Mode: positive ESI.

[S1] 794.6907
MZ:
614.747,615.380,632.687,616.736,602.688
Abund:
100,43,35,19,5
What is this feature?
The ion is C48H92NO7+. A better scan would help confirm this. Much of the strong signal is not assigned to this ion. Observed at 1475 s.

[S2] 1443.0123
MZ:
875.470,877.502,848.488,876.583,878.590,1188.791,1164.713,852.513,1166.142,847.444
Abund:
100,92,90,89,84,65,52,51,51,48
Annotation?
Tentative composition C79H146NO17P2+. Much of the strong signal is not assigned to this ion. Observed at 1489 s.

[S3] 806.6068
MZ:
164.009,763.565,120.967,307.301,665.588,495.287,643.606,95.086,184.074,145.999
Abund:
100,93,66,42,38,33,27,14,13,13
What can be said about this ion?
Precursor loses C2H8NO4P to 665.588. Tentative composition C45H86NNaO7P+. Likely class: Glycerophospholipids. Observed at 1458 s.

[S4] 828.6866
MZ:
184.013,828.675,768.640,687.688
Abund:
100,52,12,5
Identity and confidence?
Tentative composition C48H95NO7P+. A better scan would help confirm this. Observed at 1445 s.

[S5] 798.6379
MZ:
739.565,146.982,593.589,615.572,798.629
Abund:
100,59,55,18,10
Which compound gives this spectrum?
Precursor loses C3H9N to 739.565. Probably PC O-36:0, C44H90NO7P, as [M+Na]+. Observed at 1444 s.

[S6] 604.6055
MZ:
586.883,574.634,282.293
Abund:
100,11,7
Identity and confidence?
Likely inorganic or metal-containing ion. Observed at 1479 s.

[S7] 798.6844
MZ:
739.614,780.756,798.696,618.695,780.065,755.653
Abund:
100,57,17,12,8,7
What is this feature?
Probably HexCer 41:1;O2, C47H91NO8, as [M+H]+. A better scan would help confirm this. Observed at 1453 s.

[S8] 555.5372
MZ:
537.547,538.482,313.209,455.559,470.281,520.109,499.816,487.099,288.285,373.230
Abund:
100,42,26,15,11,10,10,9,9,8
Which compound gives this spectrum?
Tentative composition C35H71O4+. This ion alone may not settle the call. Much of the strong signal is not assigned to this ion. Observed at 1466 s.

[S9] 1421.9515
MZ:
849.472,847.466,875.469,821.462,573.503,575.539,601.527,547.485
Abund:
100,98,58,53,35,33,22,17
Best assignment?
Tentative composition C77H140NaO17P2+. This ion alone may not settle the call. Much of the strong signal is not assigned to this ion. Observed at 1484 s.

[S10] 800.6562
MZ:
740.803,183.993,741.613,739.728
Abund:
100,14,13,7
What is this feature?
Tentative composition C46H91NO7P+. A better scan would help confirm this. Much of the strong signal is not assigned to this ion. Observed at 1442 s.

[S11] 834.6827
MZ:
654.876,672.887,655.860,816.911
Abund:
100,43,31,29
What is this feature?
The ion is C48H93NNaO8+. This ion alone may not settle the call. Observed at 1474 s.

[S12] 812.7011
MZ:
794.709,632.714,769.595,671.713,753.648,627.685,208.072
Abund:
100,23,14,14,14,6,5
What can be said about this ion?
Tentative composition C48H94NO8+. Much of the strong signal is not assigned to this ion. Observed at 1483 s.

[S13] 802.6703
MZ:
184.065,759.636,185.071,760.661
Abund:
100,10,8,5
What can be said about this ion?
Tentative composition C46H93NO7P+. A better scan would help confirm this. Observed at 1446 s.

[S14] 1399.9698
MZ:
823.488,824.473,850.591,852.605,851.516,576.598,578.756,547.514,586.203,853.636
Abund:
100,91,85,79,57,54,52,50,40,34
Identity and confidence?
Tentative composition C77H141O17P2+. This ion alone may not settle the call. Much of the strong signal is not assigned to this ion. Observed at 1484 s.

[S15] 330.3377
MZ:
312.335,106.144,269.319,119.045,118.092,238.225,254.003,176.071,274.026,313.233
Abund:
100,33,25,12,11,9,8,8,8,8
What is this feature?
Tentative composition C20H44NO2+. Much of the strong signal is not assigned to this ion. Observed at 1453 s.

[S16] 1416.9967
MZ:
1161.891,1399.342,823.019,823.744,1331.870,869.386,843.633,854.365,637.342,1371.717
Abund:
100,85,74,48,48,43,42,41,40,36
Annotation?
Tentatively the lipid CL 68:5 (C77H140O17P2, [M+NH4]+). Much of the strong signal is not assigned to this ion. Observed at 1481 s.

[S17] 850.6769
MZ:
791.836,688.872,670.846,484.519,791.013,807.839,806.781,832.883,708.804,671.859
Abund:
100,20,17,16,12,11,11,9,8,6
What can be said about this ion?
Tentative composition C48H93NNaO9+. This ion alone may not settle the call. Observed at 1461 s.

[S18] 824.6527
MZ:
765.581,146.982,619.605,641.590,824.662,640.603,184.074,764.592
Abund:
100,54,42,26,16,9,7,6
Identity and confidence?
Precursor loses C3H9N to 765.581. Tentative composition C46H92NNaO7P+. Observed at 1449 s.

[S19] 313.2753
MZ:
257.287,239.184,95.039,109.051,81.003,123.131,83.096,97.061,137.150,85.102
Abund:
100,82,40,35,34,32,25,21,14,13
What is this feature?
Tentative composition C19H37O3+. A better scan would help confirm this. Much of the strong signal is not assigned to this ion. Observed at 1464 s.

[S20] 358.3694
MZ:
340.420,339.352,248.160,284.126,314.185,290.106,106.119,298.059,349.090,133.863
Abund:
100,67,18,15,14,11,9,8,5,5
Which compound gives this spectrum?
The ion is C22H48NO2+. Observed at 1482 s.

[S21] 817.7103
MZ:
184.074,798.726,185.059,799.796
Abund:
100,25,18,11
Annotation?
Tentatively the lipid SM 42:1;O2 (C47H95N2O6P, [M+H]+). What was isolated is the M+2 isotope of that ion. Observed at 1465 s.

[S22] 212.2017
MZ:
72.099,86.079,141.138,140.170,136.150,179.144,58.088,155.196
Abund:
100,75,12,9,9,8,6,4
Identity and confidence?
Tentative composition C13H26NO+. Much of the strong signal is not assigned to this ion. Observed at 1441 s.

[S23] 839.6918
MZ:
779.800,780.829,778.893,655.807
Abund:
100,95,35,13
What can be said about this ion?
The ion is C47H95N2NaO6P+. What was isolated is the M+2 isotope of that ion. Observed at 1469 s.

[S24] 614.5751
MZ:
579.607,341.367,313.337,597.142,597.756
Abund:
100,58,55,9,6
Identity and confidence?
Tentative composition C37H76NO5+. A better scan would help confirm this. Observed at 1464 s.

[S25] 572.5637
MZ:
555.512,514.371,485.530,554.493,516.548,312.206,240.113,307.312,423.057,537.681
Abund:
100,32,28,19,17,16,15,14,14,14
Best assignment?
Tentative composition C35H74NO4+. A better scan would help confirm this. Observed at 1472 s.

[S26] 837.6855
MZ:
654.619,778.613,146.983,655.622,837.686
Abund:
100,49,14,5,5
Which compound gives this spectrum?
Precursor loses C3H9N to 778.613. Probably SM 42:1;O2, C47H95N2O6P, as [M+Na]+. Observed at 1465 s.

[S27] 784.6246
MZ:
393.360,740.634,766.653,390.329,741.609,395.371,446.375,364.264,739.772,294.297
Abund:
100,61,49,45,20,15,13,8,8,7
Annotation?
Precursor loses CO2 to 740.634. The ion is C45H87NO7P+. A better scan would help confirm this. Observed at 1455 s.

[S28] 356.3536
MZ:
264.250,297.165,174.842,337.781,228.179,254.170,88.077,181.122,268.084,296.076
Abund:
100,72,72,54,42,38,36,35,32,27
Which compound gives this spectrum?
Tentative composition C22H46NO2+. Much of the strong signal is not assigned to this ion. Observed at 1437 s.

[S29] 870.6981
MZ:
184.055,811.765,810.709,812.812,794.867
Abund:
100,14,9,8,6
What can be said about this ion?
Tentative composition C50H97NO8P+. A better scan would help confirm this. Much of the strong signal is not assigned to this ion. Observed at 1470 s.

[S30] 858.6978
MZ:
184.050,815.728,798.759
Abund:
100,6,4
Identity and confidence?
Tentative composition C49H97NO8P+. A better scan would help confirm this. Observed at 1491 s.

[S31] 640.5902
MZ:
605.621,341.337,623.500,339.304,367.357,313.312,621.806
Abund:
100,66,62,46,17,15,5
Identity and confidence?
Tentative composition C39H78NO5+. Much of the strong signal is not assigned to this ion. Observed at 1466 s.

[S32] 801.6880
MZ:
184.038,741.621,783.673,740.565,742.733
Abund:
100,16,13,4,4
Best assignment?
Probably SM 41:1;O2, C46H93N2O6P, as [M+H]+. Observed at 1442 s.

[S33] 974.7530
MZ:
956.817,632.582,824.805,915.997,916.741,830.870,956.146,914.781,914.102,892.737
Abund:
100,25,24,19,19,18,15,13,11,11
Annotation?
Tentative composition C54H104NO13+. A better scan would help confirm this. Observed at 1449 s.

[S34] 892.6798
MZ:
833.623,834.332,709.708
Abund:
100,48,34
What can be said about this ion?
The ion is C50H96NNaO8P+. A better scan would help confirm this. Observed at 1460 s.

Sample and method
Organism or sample type: Homo sapiens
Instrument: LTQ Orbitrap Velos
Preparation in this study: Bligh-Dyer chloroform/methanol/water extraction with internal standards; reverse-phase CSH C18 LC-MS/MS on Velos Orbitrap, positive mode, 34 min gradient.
Time: 48 h
Strain: HEK293T
Treatment: viral protein orf7a plasmid
Material: cells
Project: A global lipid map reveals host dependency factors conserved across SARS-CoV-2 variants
